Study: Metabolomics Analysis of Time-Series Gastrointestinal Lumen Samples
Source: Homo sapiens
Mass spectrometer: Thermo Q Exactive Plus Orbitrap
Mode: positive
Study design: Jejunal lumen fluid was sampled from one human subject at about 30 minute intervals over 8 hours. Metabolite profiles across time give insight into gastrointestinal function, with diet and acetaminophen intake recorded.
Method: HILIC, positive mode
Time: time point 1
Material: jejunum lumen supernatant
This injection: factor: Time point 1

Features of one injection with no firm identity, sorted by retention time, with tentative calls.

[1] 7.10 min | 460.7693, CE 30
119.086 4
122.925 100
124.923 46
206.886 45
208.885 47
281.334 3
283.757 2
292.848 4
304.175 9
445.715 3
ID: Reads as inorganic or metal-containing ion. Confidence 0.80.

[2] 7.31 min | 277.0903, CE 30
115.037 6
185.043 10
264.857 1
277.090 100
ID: Ion C9H18NaO8+, likely [M+Na]+ of C9H18O8; structure open. Confidence 0.78.
Chance of each structure for C9H18O8 [M+Na]+: OCC(O)COC1OC(CO)C(O)C(O)C1O, p=41% | 2-(alpha-galactosyl)glycerol, OCC(CO)OC1OC(CO)C(O)C(O)C1O, p=20% | 1-O-glyceryl beta-galactofuranoside, OCC(O)COC1OC(C(O)CO)C(O)C1O, p=6% | something else, p=33%
Annotated peaks: m/z 115.037 C3H8NaO3+ | m/z 185.043 C6H10NaO5+ (C3H8O3 lost) | m/z 277.090 C9H18NaO8+ (precursor)

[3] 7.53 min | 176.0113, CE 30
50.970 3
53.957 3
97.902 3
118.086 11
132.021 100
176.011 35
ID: Ion C7H7KNO2+, likely [M+K]+ of C7H7NO2; structure open. Another ion of the same compound would help confirm this. Confidence 0.81.
Annotated peaks: m/z 132.021 C6H7KN+ (CO2 lost) | m/z 176.011 C7H7KNO2+ (precursor)

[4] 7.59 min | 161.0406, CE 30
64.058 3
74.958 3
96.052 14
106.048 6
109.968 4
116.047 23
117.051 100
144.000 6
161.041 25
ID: The ion is C7H7NNaO2+. What was isolated is the M+1 isotope of that ion.

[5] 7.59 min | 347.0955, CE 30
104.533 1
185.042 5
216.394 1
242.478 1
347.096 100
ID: The ion is C12H20NaO10+. A better scan would help confirm this. Confidence 0.97.
Annotated peaks: m/z 185.042 C6H10NaO5+ | m/z 347.096 C12H20NaO10+ (precursor)

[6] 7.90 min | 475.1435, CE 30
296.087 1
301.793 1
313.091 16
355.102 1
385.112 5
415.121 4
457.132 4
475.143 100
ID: Best ion formula, uncertain: C18H28NaO13+. Confidence 0.81.
Annotated peaks: m/z 313.091 C12H18NaO8+ | m/z 385.112 C15H22NaO10+ (C3H6O3 lost) | m/z 415.121 C16H24NaO11+ (C2H4O2 lost) | m/z 457.132 C18H26NaO12+ (H2O lost) | m/z 475.143 C18H28NaO13+ (precursor)

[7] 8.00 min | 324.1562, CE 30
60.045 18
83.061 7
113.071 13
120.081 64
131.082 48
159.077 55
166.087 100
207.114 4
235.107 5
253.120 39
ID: Likely Ala-Ser-Phe, CC(N)C(=O)NC(CO)C(=O)NC(Cc1ccccc1)C(=O)O or a close isomer (C15H21N3O5, [M+H]+). Likely class: Polypeptides. Confidence 0.76.
Chance of each structure for C15H21N3O5 [M+H]+: Ala-Ser-Phe, CC(N)C(=O)NC(CO)C(=O)NC(Cc1ccccc1)C(=O)O, p=76% | something else, p=24%
Annotated peaks: m/z 60.045 C2H6NO+ | m/z 83.061 C4H7N2+ | m/z 113.071 C5H9N2O+ | m/z 120.081 C8H10N+ | m/z 131.082 C5H11N2O2+ | m/z 159.077 C6H11N2O3+ | m/z 166.087 C9H12NO2+ | m/z 253.120 C12H17N2O4+ (C3H5NO lost)

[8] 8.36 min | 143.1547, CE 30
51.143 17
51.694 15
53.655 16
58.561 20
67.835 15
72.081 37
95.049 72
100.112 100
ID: The ion is C8H19N2+. Some main peaks are unassigned, so the spectrum may be mixed.

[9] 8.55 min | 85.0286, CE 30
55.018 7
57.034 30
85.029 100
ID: Ion C4H5O2+, likely [M+H]+ of C4H4O2; structure open. Confidence 0.86.
Chance of each structure for C4H6O3 [M+H-H2O]+: T-HCA, O=C(O)C=CCO, p=11% | something else, p=89%
Annotated peaks: m/z 55.018 C3H3O+ (CH2O lost) | m/z 57.034 C3H5O+ (CO lost) | m/z 85.029 C4H5O2+ (precursor)

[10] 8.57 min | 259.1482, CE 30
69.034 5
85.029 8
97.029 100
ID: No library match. No formula scored well. Low-mass fragments fit 97.029 C5H5O2+, 85.029 C4H5O2+.

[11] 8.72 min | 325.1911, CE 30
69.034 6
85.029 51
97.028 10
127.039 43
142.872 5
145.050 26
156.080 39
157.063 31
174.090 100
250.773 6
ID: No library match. Ranked ion formulas (unconfirmed): C12H29N4O4S+ (78% of fragment height). Low-mass fragments fit 97.028 C5H5O2+, 85.029 C4H5O2+, 69.034 C4H5O+.

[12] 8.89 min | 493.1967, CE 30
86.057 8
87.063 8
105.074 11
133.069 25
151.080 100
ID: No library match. Ranked ion formulas (unconfirmed): C28H30FN2O3S+ (53% of fragment height). The first would be C28H29FN2O3S as [M+H]+. Assuming C28H30FN2O3S+: fragments: 151.080 C6H15O2S+, 133.069 C6H13OS+, 105.074 C5H13S+.

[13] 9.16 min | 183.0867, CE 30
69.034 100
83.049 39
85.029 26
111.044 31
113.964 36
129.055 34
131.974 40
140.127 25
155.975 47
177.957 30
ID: Tentatively Mannitol, OCC(O)C(O)C(O)C(O)CO or a related isomer (C6H14O6, [M+H]+). Confidence 0.55.
Chance of each structure for C6H14O6 [M+H]+: Mannitol, OCC(O)C(O)C(O)C(O)CO, p=55% | 3-[(1S)-1,2-dihydroxyethoxy]butane-1,2,4-triol, OCC(O)OC(CO)C(O)CO, p=8% | 2-(hydroxymethyl)pentane-1,2,3,4,5-pentol, OCC(O)C(O)C(O)(CO)CO, p=5% | 4-(1,2-dihydroxyethoxy)butane-1,2,3-triol, OCC(O)OCC(O)C(O)CO, p=5% | something else, p=27%
Annotated peaks: m/z 69.034 C4H5O+ | m/z 83.049 C5H7O+ | m/z 85.029 C4H5O2+ (C2H10O4 lost) | m/z 111.044 C6H7O2+ (H8O4 lost) | m/z 129.055 C6H9O3+ (3 H2O lost)

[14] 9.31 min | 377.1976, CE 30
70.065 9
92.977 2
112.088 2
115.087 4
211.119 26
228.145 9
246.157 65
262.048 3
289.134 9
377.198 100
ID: Best ion formula, uncertain: C14H29N6O4S+. Confidence 0.63.
Chance of each structure for C14H28N6O4S [M+H]+: CNCC(=O)NC(CCCN=C(N)N)C(=O)NC(CCSC)C(=O)O (in silico), p=9% | Ala-Arg-Met, CSCCC(NC(=O)C(CCCN=C(N)N)NC(=O)C(C)N)C(=O)O, p=4% | Met-Arg-Ala, CSCCC(N)C(=O)NC(CCCN=C(N)N)C(=O)NC(C)C(=O)O, p=4% | something else, p=83%
Annotated peaks: m/z 70.065 C4H8N+ | m/z 115.087 C5H11N2O+ | m/z 211.119 C9H15N4O2+ | m/z 228.145 C9H18N5O2+ | m/z 246.157 C9H20N5O3+ | m/z 289.134 C11H21N4O3S+ (C3H8N2O lost) | m/z 377.198 C14H29N6O4S+ (precursor)

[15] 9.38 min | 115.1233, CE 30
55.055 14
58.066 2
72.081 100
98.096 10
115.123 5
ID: Ion C6H15N2+, likely [M+H]+ of C6H14N2; structure open. Confidence 0.74.
Annotated peaks: m/z 55.055 C4H7+ (C2H8N2 lost) | m/z 72.081 C4H10N+ (C2H5N lost) | m/z 98.096 C6H12N+ (NH3 lost) | m/z 115.123 C6H15N2+ (precursor)

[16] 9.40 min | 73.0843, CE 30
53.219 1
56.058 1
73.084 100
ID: The ion is C4H10N+. What was isolated is the M+1 isotope of that ion.

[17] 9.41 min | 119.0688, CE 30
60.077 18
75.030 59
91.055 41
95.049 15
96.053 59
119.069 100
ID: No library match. No formula scored well. The spectrum may be mixed.

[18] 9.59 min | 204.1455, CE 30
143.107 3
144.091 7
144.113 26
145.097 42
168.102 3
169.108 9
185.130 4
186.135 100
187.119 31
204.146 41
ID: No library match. No formula scored well. Precursor loses NH3 to 187.119, H2O to 186.135. Low-mass fragments fit 145.097 C6H13N2O2+.

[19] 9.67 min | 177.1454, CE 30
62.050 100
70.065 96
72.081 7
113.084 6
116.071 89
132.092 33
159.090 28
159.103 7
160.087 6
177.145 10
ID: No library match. No formula scored well. The spectrum may be mixed.

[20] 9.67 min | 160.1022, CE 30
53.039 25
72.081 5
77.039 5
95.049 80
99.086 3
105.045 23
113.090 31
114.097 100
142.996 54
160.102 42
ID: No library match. No formula scored well. Precursor loses CH2O2 to 114.097.

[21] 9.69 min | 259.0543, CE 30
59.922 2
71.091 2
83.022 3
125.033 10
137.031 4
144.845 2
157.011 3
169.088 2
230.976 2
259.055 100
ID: Ion C7H12N2NaO7+, likely [M+Na]+ of C7H12N2O7; structure open. A better scan would help confirm this. Confidence 0.93. The spectrum may be mixed.
Chance of each structure for C7H12N2O7 [M+Na]+: NC(=O)NC(C=O)C(O)C(O)C(O)C(=O)O (in silico), p=10% | something else, p=90%
Annotated peaks: m/z 125.033 C3H6N2NaO2+ | m/z 137.031 C4H6N2NaO2+ | m/z 157.011 C4H6NaO5+ | m/z 259.055 C7H12N2NaO7+ (precursor)

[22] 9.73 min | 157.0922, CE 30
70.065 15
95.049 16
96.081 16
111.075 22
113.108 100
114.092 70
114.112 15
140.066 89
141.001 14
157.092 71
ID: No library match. No formula scored well. Precursor loses NH3 to 140.066. Low-mass fragments fit 96.081 C6H10N+.

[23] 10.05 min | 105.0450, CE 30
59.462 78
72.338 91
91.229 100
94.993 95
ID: Best ion formula, uncertain: C6H5N2+. May be an in-source fragment. Some main peaks are unassigned, so the spectrum may be mixed.

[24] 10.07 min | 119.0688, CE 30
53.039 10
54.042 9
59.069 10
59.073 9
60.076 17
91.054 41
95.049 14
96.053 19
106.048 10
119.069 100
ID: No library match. No formula scored well.

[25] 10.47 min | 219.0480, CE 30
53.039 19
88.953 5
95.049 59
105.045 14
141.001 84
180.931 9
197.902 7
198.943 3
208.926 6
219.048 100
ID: Tentatively Diphenylsulfone, O=S(=O)(c1ccccc1)c1ccccc1 (C12H10O2S, [M+H]+). Another ion of the same compound would help confirm this. Confidence 0.56.
Annotated peaks: m/z 53.039 C4H5+ | m/z 95.049 C6H7O+ | m/z 141.001 C6H5O2S+ (C6H6 lost) | m/z 219.048 C12H11O2S+ (precursor)

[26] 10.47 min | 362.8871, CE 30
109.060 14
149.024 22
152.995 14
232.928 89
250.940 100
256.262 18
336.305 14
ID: Reads as inorganic or metal-containing ion. A better scan would help confirm this. Confidence 0.78.

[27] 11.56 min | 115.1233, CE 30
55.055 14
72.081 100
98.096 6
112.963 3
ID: Ion C6H15N2+, likely [M+H]+ of C6H14N2; structure open. Confidence 0.74.
Annotated peaks: m/z 55.055 C4H7+ (C2H8N2 lost) | m/z 72.081 C4H10N+ (C2H5N lost) | m/z 98.096 C6H12N+ (NH3 lost)

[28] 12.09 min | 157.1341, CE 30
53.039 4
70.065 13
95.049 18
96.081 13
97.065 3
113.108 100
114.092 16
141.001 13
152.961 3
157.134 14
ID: Ion C8H17N2O+, likely [M+H]+ of C8H16N2O; structure open. Confidence 0.86.
Annotated peaks: m/z 53.039 C4H5+ | m/z 70.065 C4H8N+ (C4H9NO lost) | m/z 96.081 C6H10N+ (C2H7NO lost) | m/z 113.108 C6H13N2+ (C2H4O lost) | m/z 114.092 C6H12NO+ (C2H5N lost) | m/z 157.134 C8H17N2O+ (precursor)

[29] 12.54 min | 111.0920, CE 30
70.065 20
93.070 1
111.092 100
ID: The ion is C6H11N2+. A better scan would help confirm this. Confidence 0.98.
Annotated peaks: m/z 70.065 C4H8N+ (C2H3N lost) | m/z 111.092 C6H11N2+ (precursor)
